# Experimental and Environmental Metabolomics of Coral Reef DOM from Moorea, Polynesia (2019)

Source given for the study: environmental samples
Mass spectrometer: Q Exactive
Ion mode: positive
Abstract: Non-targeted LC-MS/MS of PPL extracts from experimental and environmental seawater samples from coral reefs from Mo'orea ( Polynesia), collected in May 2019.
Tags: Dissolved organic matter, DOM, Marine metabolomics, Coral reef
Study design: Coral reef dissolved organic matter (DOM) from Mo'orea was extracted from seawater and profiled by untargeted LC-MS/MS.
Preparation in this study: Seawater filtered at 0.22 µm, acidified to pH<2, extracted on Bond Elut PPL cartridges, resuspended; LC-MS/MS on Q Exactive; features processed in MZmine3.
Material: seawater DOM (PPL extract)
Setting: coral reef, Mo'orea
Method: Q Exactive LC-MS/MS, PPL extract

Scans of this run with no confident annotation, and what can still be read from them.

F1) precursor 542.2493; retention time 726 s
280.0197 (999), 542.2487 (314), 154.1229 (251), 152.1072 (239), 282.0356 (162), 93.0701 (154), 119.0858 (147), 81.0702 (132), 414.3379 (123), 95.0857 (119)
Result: Low-mass fragments fit 154.1229 C9H16NO+, 152.1072 C9H14NO+, 119.0858 C9H11+, 95.0857 C7H11+, 93.0701 C7H9+, 81.0702 C6H9+. Ranked ion formulas (unconfirmed): C28H36N3O8+, score 0.08. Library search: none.

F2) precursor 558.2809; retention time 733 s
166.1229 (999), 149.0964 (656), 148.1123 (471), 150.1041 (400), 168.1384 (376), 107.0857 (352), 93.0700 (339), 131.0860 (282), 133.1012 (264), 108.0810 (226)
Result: Low-mass fragments fit 168.1384 C10H18NO+, 166.1229 C10H16NO+, 149.0964 C10H13O+, 148.1123 C10H14N+, 133.1012 C10H13+, 131.0860 C10H11+, 108.0810 C7H10N+, 107.0857 C8H11+, 93.0700 C7H9+. Ranked ion formulas (unconfirmed): C29H40N3O8+, score 0.41. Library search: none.

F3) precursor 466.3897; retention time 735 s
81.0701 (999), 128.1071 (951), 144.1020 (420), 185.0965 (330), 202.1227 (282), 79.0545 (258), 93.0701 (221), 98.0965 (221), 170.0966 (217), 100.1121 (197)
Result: The ion is C28H52NO4+. This scan alone may not settle the call. Confidence 0.93.
Peak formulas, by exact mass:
79.0545 C6H7+
81.0701 C6H9+
93.0701 C7H9+
98.0965 C6H12N+
100.1121 C6H14N+
128.1071 C7H14NO+
144.1020 C7H14NO2+
170.0966 C12H12N+
185.0965 C13H13O+
202.1227 C13H16NO+

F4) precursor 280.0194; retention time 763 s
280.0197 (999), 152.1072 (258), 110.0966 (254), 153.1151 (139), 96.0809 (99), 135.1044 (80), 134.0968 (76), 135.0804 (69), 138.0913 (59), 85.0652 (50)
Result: Formula: undetermined. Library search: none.

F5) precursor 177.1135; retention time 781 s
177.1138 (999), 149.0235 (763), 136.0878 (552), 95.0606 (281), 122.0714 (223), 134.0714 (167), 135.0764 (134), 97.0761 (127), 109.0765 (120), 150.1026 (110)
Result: The ion is C9H13N4+. Confidence 1.00.
Peak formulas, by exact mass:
95.0606 C5H7N2+ (loss of C4H6N2)
97.0761 C5H9N2+ (loss of C4H4N2)
109.0765 C6H9N2+ (loss of C3H4N2)
122.0714 C6H8N3+ (loss of C3H5N)
134.0714 C7H8N3+ (loss of C2H5N)
136.0878 C7H10N3+ (loss of C2H3N)
150.1026 C8H12N3+ (loss of HCN)
177.1138 precursor

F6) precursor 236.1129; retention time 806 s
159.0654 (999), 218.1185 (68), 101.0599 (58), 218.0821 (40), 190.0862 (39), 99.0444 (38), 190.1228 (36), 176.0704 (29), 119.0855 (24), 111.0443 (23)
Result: Likely triacetin, CC(=O)OCC(COC(C)=O)OC(C)=O (C9H14O6, [M+NH4]+). Confidence 0.77.
Peak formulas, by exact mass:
101.0599 C5H9O2+
159.0654 C7H11O4+ (loss of C2H7NO2)
Ranked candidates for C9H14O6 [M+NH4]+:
triacetin, CC(=O)OCC(COC(C)=O)OC(C)=O, p=0.77
1,1-diacetyloxypropan-2-yl acetate, CC(=O)OC(C)C(OC(C)=O)OC(C)=O, p=0.06
something else, p=0.17

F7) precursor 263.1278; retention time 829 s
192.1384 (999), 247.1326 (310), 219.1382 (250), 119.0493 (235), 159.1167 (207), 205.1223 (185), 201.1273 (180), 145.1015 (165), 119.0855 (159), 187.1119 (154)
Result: The ion is C15H19O4+. Confidence 0.99.
Peak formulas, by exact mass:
119.0493 C8H7O+
119.0855 C9H11+
145.1015 C11H13+
159.1167 C12H15+
187.1119 C13H15O+ (loss of C2H4O3)
201.1273 C14H17O+ (loss of CH2O3)
205.1223 C13H17O2+ (loss of C2H2O2)
219.1382 C14H19O2+ (loss of CO2)

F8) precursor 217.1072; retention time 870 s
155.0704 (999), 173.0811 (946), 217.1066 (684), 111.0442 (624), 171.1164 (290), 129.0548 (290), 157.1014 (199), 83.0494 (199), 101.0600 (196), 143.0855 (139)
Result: Ion C10H17O5+, likely [M+H]+ of C10H16O5; structure open. Confidence 0.73.
Peak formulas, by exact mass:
83.0494 C5H7O+
101.0600 C5H9O2+
111.0442 C6H7O2+
129.0548 C6H9O3+ (loss of C4H8O2)
155.0704 C8H11O3+ (loss of C2H6O2)
173.0811 C8H13O4+ (loss of C2H4O)
217.1066 precursor
Ranked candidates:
Lactone G (AA-DEG), O=C1CCCCC(=O)OCCOCCO1 as [M+H]+, p=0.30
bis(2-hydroxyethyl) hexanedioate, O=C(CCCCC(=O)OCCO)OCCO as [M+H-H2O]+, p=0.06
something else, p=0.64
